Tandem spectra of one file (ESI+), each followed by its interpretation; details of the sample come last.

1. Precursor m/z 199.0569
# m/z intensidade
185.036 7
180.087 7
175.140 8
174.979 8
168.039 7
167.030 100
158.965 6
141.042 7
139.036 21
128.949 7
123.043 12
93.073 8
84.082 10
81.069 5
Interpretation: Candidate ion formulas, none certain: C10H9F2O2+ (38% of fragment height). Losses from the precursor: CH4O to 167.030, C2H4O2 to 139.036. Observed at 0.7 min.

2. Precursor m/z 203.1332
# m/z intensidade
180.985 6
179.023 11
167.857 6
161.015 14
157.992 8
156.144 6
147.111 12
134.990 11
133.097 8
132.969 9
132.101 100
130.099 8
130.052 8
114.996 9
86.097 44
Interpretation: Small ions: 86.097 C5H12N+. Observed at 1.3 min.

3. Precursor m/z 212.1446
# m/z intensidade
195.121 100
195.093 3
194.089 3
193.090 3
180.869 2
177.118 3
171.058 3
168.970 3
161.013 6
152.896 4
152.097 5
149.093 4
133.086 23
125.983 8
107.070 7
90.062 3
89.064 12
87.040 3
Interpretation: Unknown. Observed at 1.4 min.

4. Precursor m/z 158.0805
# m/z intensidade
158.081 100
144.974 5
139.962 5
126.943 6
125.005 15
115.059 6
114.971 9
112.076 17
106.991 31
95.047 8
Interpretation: Ion formula probably C7H12NO3+. A better scan would help confirm this. Observed at 1.6 min.

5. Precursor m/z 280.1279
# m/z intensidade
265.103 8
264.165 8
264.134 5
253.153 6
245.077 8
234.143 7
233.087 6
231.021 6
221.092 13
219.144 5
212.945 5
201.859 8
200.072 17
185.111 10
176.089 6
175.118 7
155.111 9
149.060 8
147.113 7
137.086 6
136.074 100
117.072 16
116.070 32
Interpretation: Small ions: 147.113 C6H15N2O2+, 116.070 C5H10NO2+. Observed at 1.7 min.

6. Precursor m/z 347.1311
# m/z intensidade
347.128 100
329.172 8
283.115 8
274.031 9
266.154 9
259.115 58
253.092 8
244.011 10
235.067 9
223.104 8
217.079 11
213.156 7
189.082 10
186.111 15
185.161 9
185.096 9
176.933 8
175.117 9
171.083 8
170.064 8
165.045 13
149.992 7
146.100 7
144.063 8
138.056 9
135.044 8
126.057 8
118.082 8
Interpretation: Losses from the precursor: CH2O2 + H2O to 283.115. Small ions: 138.056 C7H8NO2+. Observed at 1.9 min.

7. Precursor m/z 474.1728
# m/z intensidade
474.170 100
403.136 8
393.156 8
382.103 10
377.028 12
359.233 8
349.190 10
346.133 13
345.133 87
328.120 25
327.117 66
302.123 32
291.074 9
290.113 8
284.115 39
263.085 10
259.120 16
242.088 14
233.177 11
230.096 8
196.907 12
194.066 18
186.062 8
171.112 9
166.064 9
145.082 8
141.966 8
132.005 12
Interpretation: [M+H]+ of C20H23N7O7; a weak lead is Folinic acid, Nc1nc(=O)c2c([nH]1)NCC(CNc1ccc(C(=O)NC(CCC(=O)O)C(=O)O)cc1)N2C=O or something close to it. Estimated probability 0.56. Observed at 2.0 min.
Ranked candidates for C20H23N7O7 [M+H]+: 0.35 Folinic acid, Nc1nc(=O)c2c([nH]1)NCC(CNc1ccc(C(=O)NC(CCC(=O)O)C(=O)O)cc1)N2C=O; 0.27 10-Formyltetrahydrofolate, Nc1nc2c(c(=O)[nH]1)NC(CN(C=O)c1ccc(C(=O)NC(CCC(=O)O)C(=O)O)cc1)CN2; 0.07 CN1C(=O)c2nc(N)nc(=O)n2CC1CNc1ccc(C(=O)NC(CCC(=O)O)C(=O)O)cc1; 0.31 not listed
Fragment ions: 166.064 C12H8N+; 171.112 C8H15N2O2+; 186.062 C5H8N5O3+; 194.066 C6H12NO6+; 242.088 C8H12N5O4+; 259.120 C15H17NO3+•; 263.085 C7H13N5O6+•; 284.115 C16H16N2O3+•; 327.117 C14H19N2O7+; 346.133 C12H20N5O7+; 403.136 C17H19N6O6+; 474.170 C20H24N7O7+ (precursor)

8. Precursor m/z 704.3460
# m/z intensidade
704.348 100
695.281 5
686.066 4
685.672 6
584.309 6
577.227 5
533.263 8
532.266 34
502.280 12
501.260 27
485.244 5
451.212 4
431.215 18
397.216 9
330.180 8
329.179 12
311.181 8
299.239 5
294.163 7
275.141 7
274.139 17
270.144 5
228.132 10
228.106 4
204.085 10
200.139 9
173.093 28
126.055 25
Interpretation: Small ions: 126.055 C6H8NO2+. Observed at 2.2 min.

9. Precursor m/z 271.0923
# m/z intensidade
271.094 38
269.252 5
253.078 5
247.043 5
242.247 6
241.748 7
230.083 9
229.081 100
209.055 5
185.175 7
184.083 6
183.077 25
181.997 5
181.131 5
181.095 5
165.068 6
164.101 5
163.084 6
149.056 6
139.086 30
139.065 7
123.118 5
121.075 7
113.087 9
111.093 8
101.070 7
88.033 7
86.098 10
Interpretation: Ion formula probably C11H15N2O6+. Estimated probability 0.82. Observed at 2.2 min.
Fragment ions: 101.070 C4H9N2O+; 121.075 C7H9N2+; 139.086 C7H11N2O+; 149.056 C4H9N2O4+; 183.077 C8H11N2O3+; 209.055 C9H9N2O4+; 229.081 C9H13N2O5+; 271.094 C11H15N2O6+ (precursor)

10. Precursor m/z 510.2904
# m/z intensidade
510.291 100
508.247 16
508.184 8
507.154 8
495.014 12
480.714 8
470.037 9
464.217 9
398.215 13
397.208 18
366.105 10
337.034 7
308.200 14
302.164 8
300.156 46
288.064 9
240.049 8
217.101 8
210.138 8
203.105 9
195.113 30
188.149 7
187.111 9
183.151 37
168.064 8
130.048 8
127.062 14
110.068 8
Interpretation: Unknown. Observed at 2.2 min.

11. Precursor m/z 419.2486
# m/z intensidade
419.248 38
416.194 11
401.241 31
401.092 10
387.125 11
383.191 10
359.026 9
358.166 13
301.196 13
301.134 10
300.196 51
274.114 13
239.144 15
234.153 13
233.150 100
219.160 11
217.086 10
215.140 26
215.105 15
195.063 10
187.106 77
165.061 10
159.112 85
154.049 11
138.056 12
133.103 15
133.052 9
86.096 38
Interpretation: Small ions: 86.096 C5H12N+. Observed at 2.3 min.

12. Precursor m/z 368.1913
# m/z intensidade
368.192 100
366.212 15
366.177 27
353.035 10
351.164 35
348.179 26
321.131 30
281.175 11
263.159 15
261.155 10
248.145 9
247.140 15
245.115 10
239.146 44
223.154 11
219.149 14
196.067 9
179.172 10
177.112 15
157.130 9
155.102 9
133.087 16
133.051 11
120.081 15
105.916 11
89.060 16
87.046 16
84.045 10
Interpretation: Losses from the precursor: NH3 to 351.164. Small ions: 120.081 C8H10N+, 84.045 C4H6NO+. Observed at 2.3 min.

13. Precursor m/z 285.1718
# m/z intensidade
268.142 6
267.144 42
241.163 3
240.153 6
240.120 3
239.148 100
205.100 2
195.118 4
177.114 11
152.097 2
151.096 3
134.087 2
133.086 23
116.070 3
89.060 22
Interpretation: No confident match or formula. Observed at 2.4 min.

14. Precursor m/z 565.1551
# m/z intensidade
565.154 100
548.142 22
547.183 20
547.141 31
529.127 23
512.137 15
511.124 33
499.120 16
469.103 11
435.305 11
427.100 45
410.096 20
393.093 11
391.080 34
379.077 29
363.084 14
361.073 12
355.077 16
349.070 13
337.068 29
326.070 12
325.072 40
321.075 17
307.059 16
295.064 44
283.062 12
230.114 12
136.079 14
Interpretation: [M+H]+ of C26H28O14; probably Schaftoside, O=c1cc(-c2ccc(O)cc2)oc2c(C3OCC(O)C(O)C3O)c(O)c(C3OC(CO)C(O)C(O)C3O)c(O)c12 or a near isomer. Observed at 2.8 min.

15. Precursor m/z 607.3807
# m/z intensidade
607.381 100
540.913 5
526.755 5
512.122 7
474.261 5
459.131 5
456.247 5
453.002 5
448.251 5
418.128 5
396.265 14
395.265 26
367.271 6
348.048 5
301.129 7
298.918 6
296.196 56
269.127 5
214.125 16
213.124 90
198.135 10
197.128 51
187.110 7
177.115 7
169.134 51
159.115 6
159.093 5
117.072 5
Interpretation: [M+H]+ of C30H50N6O7; a weak lead is CC(C)C(NC(=O)C1CCCN1)C(=O)NC(C(=O)NC(C(=O)N1CCCC1C(=O)N1CCCC1C(=O)O)C(C)C)C(C)C or something close to it. Estimated probability 0.59. Observed at 2.8 min.
Ranked candidates for C30H50N6O7 [M+H]+: 0.59 CC(C)C(NC(=O)C1CCCN1)C(=O)NC(C(=O)NC(C(=O)N1CCCC1C(=O)N1CCCC1C(=O)O)C(C)C)C(C)C; 0.04 CC(C)C(N)C(=O)N1CCCC1C(=O)NC(C(=O)NC(C(=O)N1CCCC1C(=O)N1CCCC1C(=O)O)C(C)C)C(C)C (in silico); 0.37 not listed
Fragment ions: 169.134 C9H17N2O+; 187.110 C13H15O+; 197.128 C10H17N2O2+; 198.135 C8H16N5O+; 213.124 C10H17N2O3+; 296.196 C15H26N3O3+; 395.265 C20H35N4O4+; 396.265 C24H34N3O2+; 607.381 C30H51N6O7+ (precursor)

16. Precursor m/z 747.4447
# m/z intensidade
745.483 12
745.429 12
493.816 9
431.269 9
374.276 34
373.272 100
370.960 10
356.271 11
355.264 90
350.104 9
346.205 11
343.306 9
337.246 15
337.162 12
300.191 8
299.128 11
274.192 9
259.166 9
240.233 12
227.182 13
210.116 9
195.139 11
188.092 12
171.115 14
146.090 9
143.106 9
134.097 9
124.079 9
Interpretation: Small ions: 143.106 C8H15O2+, 134.097 C9H12N+. Observed at 4.7 min.

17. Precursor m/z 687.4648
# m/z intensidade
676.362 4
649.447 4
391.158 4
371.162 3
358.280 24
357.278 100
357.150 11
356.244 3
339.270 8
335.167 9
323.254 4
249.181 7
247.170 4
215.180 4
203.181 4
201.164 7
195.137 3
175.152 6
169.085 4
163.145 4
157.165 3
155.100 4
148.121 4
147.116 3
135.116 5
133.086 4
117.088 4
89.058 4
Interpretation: No annotation. Observed at 5.4 min.

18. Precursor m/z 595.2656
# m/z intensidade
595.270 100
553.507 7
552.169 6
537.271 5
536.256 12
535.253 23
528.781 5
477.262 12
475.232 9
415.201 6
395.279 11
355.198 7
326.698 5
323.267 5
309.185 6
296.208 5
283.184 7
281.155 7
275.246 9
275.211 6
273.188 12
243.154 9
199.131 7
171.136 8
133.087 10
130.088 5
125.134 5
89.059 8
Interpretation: Losses from the precursor: C6H12O6 to 415.201. Small ions: 89.059 C4H9O2+. Observed at 5.6 min.

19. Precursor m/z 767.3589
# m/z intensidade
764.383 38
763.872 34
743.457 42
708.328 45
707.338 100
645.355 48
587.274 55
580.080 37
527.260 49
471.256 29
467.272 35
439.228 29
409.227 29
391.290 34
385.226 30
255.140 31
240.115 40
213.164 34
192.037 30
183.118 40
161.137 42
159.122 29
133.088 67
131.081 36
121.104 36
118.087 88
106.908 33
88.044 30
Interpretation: Losses from the precursor: C2H4O2 to 707.338. Small ions: 131.081 C5H11N2O2+. Observed at 5.8 min.

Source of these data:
Sample origin: Homo sapiens
Mass spectrometer: maXis
Study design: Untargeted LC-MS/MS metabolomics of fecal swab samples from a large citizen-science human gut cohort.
Material: feces
Clinical group: unhealthy (not otherwise specified)
Extract: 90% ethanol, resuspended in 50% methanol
Dataset: AmericanGut3K dataset
